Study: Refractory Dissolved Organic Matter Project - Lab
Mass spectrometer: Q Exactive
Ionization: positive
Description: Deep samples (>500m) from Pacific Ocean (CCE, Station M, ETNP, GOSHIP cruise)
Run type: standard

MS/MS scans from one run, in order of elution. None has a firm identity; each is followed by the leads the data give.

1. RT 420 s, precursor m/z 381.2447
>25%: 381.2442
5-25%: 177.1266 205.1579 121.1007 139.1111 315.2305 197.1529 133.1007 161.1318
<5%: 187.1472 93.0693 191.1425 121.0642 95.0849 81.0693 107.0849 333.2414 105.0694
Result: Mass differences fit CH4S to 333.2414. Ranked ion formulas (unconfirmed): C22H37O3S+ 0.78. If C22H37O3S+: peaks explained: 333.2414 C21H33O3+, 315.2305 C21H31O2+, 205.1579 C14H21O+, 197.1529 C12H21O2+, 191.1425 C13H19O+, 187.1472 C14H19+, 177.1266 C12H17O+, 161.1318 C12H17+, 139.1111 C9H15O+, 133.1007 C10H13+, 121.1007 C9H13+, 121.0642 C8H9O+, 107.0849 C8H11+, 105.0694 C8H9+, 95.0849 C7H11+, 93.0693 C7H9+, 81.0693 C6H9+.

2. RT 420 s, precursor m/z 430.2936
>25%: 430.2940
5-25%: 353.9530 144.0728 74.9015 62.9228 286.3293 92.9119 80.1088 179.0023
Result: Ion formula C26H40NO4+; adduct and structure open. This scan alone may not settle the call.

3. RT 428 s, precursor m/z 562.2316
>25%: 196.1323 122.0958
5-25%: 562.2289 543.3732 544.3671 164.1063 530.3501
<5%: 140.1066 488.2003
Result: Ranked ion formulas (unconfirmed): C21H40NO16+ 0.54; C34H32N3O5+ 0.15. If C21H40NO16+: assigned ions: 196.1323 C11H18NO2+, 164.1063 C10H14NO+, 140.1066 C8H14NO+, 122.0958 C8H12N+.

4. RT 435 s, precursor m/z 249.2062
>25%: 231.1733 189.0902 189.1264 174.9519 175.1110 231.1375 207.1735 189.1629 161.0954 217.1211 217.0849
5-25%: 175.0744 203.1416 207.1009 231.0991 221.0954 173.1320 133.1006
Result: Unassigned.

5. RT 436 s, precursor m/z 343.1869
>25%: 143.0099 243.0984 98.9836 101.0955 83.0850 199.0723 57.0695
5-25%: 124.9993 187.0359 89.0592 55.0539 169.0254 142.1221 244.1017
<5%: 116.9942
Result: [M+H]+ of C14H31O7P; best candidate, uncertain: bis(2-butoxyethyl) 2-hydroxyethyl phosphate, CCCCOCCOP(=O)(OCCO)OCCOCCCC. Confidence 0.62.
Possible structures for C14H31O7P [M+H]+ (probability): bis(2-butoxyethyl) 2-hydroxyethyl phosphate, CCCCOCCOP(=O)(OCCO)OCCOCCCC, p=62%; CCCCOCCOCCOP(=O)(O)OCCOCCCC (in silico), p=5%; other, p=33%
Peak formulas, by exact mass: 55.0539 C4H7+; 57.0695 C4H9+; 83.0850 C6H11+; 89.0592 C4H9O2+; 98.9836 H4O4P+; 101.0955 C6H13O+; 124.9993 C2H6O4P+; 143.0099 C2H8O5P+; 169.0254 C4H10O5P+; 187.0359 C4H12O6P+; 199.0723 C6H16O5P+; 243.0984 C8H20O6P+

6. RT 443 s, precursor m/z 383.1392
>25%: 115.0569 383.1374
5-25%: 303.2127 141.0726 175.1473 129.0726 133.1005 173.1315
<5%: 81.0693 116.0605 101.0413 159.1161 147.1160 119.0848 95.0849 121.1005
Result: Small ions: 173.1315 C13H17+, 133.1005 C10H13+.

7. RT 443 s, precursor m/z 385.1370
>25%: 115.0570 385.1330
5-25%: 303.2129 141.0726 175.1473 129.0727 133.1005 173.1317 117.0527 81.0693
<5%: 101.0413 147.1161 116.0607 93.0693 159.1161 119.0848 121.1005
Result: Small ions: 173.1317 C13H17+, 133.1005 C10H13+, 81.0693 C6H9+. Ranked ion formulas (unconfirmed): C23H26ClOS+ 0.09.

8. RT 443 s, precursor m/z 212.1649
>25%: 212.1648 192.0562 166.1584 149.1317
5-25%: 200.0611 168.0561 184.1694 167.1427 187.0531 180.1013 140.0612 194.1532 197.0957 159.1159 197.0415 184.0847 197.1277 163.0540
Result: Best ion formula, uncertain: C12H22NO2+.

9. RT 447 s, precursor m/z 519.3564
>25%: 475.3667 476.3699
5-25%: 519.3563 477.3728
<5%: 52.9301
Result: Best ion formula, uncertain: C33H47N2O3+. This scan alone may not settle the call. Confidence 0.87.
Peak formulas, by exact mass: 475.3667 C32H47N2O+; 519.3563 C33H47N2O3+ precursor

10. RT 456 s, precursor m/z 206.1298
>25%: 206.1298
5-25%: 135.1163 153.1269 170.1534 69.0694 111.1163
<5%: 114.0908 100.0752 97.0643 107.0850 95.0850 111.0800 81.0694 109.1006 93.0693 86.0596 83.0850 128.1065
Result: Best ion formula, uncertain: C10H21ClNO+. Confidence 0.80.
Peak formulas, by exact mass: 69.0694 C5H9+; 81.0694 C6H9+; 83.0850 C6H11+; 86.0596 C4H8NO+; 93.0693 C7H9+; 95.0850 C7H11+; 97.0643 C6H9O+; 100.0752 C5H10NO+; 107.0850 C8H11+; 109.1006 C8H13+; 111.0800 C7H11O+; 111.1163 C8H15+; 114.0908 C6H12NO+; 128.1065 C7H14NO+; 170.1534 C10H20NO+; 206.1298 C10H21ClNO+ precursor

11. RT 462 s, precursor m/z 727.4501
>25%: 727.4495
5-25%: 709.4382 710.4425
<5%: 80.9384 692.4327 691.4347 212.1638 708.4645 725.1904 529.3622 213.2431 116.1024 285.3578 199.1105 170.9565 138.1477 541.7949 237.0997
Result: Ion C41H63N2O9+, likely [M+H]+ of C41H62N2O9; structure open. This scan alone may not settle the call. Confidence 0.71.
Peak formulas, by exact mass: 199.1105 C14H15O+; 212.1638 C12H22NO2+; 529.3622 C31H49N2O5+; 692.4327 C41H60N2O7+•; 709.4382 C41H61N2O8+; 727.4495 C41H63N2O9+ precursor

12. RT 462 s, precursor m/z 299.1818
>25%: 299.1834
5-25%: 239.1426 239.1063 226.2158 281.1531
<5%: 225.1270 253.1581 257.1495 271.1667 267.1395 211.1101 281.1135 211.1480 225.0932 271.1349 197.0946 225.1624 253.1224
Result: Probably not a sample metabolite as such: calcium adduct ion, CaC14H31N2S+. Confidence 0.62.

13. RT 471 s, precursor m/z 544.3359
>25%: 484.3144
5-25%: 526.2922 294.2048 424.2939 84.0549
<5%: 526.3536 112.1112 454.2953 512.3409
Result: Best ion formula, uncertain: C30H46N3O6+. Confidence 0.61.
Peak formulas, by exact mass: 84.0549 C3H6N3+; 112.1112 C7H14N+; 294.2048 C17H28NO3+; 424.2939 C26H38N3O2+; 484.3144 C28H42N3O4+

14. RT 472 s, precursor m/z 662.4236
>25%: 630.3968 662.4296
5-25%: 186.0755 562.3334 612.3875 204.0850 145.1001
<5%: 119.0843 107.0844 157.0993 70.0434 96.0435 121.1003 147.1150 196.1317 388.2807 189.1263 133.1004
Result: Best ion formula, uncertain: C37H60NO9+. Confidence 0.65.
Peak formulas, by exact mass: 96.0435 C5H6NO+; 107.0844 C8H11+; 119.0843 C9H11+; 121.1003 C9H13+; 145.1001 C11H13+; 186.0755 C8H12NO4+; 204.0850 C8H14NO5+; 562.3334 C31H48NO8+; 612.3875 C36H54NO7+; 630.3968 C36H56NO8+; 662.4296 C37H60NO9+ precursor

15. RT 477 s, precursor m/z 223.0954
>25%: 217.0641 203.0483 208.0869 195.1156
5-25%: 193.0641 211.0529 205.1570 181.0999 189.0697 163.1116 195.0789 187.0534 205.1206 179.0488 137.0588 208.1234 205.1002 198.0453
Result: Ion formula C12H15O4+; adduct and structure open. This scan alone may not settle the call.

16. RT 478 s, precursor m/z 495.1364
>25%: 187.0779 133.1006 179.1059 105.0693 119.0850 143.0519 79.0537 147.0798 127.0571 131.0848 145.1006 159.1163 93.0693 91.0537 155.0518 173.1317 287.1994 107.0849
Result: Small ions: 173.1317 C13H17+, 159.1163 C12H15+, 145.1006 C11H13+, 133.1006 C10H13+, 131.0848 C10H11+, 119.0850 C9H11+, 107.0849 C8H11+, 105.0693 C8H9+, 93.0693 C7H9+, 91.0537 C7H7+, 79.0537 C6H7+. Ranked ion formulas (unconfirmed): C24H28N2NaO4S2+ 0.09.

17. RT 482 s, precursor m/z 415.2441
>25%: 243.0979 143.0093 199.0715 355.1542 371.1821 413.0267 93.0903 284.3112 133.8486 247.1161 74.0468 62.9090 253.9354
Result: Tentatively bis(2-butoxyethyl) 2-(3-hydroxybutoxy)ethyl phosphate, CCCCOCCOP(=O)(OCCOCCCC)OCCOCCC(C)O or a related isomer (C18H39O8P, [M+H]+). Confidence 0.53.
Possible structures for C18H39O8P [M+H]+ (probability): bis(2-butoxyethyl) 2-(3-hydroxybutoxy)ethyl phosphate, CCCCOCCOP(=O)(OCCOCCCC)OCCOCCC(C)O, p=39%; 2-(2-butoxyethoxy)ethyl bis(2-propoxyethyl) phosphate, CCCCOCCOCCOP(=O)(OCCOCCC)OCCOCCC, p=3%; other, p=58%
Peak formulas, by exact mass: 143.0093 C2H8O5P+; 199.0715 C6H16O5P+; 243.0979 C8H20O6P+; 371.1821 C15H32O8P+

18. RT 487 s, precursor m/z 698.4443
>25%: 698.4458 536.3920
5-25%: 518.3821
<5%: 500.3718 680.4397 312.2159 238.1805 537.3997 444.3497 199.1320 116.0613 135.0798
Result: Mass differences fit C6H10O5 to 536.3920, C6H12O6 to 518.3821.

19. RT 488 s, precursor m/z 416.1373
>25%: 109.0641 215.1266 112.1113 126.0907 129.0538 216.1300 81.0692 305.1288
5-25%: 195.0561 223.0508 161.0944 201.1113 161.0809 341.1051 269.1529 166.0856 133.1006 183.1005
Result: Best ion formula, uncertain: C20H28Cl2NO4+. Confidence 0.65.
Peak formulas, by exact mass: 81.0692 C6H9+; 109.0641 C7H9O+; 112.1113 C7H14N+; 126.0907 C7H12NO+; 129.0538 C6H9O3+; 133.1006 C10H13+; 161.0809 C7H13O4+; 161.0944 C11H13O+; 166.0856 C9H12NO2+; 183.1005 C10H15O3+; 195.0561 C11H12ClO+; 201.1113 C10H17O4+; 215.1266 C11H19O4+; 223.0508 C12H12ClO2+; 269.1529 C18H21O2+; 305.1288 C18H22ClO2+; 341.1051 C18H23Cl2O2+

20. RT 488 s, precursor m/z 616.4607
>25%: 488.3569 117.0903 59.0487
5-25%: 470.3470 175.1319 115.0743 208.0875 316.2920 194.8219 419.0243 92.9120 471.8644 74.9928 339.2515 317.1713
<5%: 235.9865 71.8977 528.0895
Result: Ion formula C30H66NO11+; adduct and structure open. Likely class: Organooxygen compounds. This scan alone may not settle the call. Confidence 0.97.
Peak formulas, by exact mass: 59.0487 C3H7O+; 115.0743 C6H11O2+; 117.0903 C6H13O2+; 175.1319 C9H19O3+; 208.0875 C15H12O+•

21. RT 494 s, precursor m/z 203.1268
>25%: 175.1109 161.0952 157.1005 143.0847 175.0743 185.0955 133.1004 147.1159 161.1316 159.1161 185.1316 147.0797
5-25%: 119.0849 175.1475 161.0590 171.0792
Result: Best ion formula, uncertain: C10H19O4+. Possibly formed in the source.

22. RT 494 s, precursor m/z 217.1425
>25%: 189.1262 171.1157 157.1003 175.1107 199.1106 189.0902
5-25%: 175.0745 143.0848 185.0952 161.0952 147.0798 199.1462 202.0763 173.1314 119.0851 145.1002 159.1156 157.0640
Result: Ion C11H21O4+, likely [M+H]+ of C11H20O4; structure open.

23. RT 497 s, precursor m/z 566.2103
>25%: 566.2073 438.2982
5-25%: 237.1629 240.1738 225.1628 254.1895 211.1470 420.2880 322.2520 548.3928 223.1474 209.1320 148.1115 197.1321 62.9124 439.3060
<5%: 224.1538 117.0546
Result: Small ions: 148.1115 C10H14N+, 117.0546 C5H9O3+.

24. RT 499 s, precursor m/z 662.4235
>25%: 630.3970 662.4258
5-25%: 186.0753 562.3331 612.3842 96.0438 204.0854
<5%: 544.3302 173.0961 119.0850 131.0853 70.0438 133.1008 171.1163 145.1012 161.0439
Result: Best ion formula, uncertain: C37H60NO9+. Confidence 0.65.
Peak formulas, by exact mass: 96.0438 C5H6NO+; 186.0753 C8H12NO4+; 204.0854 C8H14NO5+; 562.3331 C31H48NO8+; 612.3842 C36H54NO7+; 630.3970 C36H56NO8+; 662.4258 C37H60NO9+ precursor

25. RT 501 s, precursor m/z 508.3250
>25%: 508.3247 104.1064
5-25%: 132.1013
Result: [M+H]+ of C28H45NO7; probably CCC=CCC=CCC=CCC=CCC=CCC(=O)OCC(O)COC(OCC[N+](C)(C)C)C(=O)[O-] or a near isomer. Confidence 0.71.
Possible structures for C28H45NO7 [M+H]+ (probability): CCC=CCC=CCC=CCC=CCC=CCC(=O)OCC(O)COC(OCC[N+](C)(C)C)C(=O)[O-], p=71%; other, p=29%
Peak formulas, by exact mass: 104.1064 C5H14NO+; 132.1013 C6H14NO2+; 508.3247 C28H46NO7+ precursor
